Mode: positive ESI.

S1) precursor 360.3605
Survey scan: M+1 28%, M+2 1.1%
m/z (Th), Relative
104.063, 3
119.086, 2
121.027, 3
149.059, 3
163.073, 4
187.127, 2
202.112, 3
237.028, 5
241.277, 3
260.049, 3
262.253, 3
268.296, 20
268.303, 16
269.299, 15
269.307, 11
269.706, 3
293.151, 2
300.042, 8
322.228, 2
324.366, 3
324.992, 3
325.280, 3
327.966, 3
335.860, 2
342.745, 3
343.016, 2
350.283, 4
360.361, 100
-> Tentative composition C25H46N+. Observed at 1351 s. CE 15.

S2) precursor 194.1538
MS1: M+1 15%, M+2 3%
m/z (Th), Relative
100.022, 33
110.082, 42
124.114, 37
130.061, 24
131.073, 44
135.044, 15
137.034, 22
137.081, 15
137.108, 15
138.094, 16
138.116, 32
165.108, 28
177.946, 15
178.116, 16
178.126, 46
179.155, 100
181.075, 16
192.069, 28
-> Tentative composition C12H20NO+. A better scan would help confirm this. Much of the strong signal is not assigned to this ion. Observed at 1352 s. CE 15.

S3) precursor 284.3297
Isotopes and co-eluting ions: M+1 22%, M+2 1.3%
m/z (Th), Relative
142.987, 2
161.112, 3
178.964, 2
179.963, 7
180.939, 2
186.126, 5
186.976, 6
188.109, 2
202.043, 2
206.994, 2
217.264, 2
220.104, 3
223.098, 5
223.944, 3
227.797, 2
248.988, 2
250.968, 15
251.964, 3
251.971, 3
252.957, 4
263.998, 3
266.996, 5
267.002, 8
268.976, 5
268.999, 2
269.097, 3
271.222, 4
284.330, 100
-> Tentative composition C19H42N+. A better scan would help confirm this. Observed at 1336 s. CE 15.

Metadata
Mass spectrometer: Waters SYNAPT G2-S
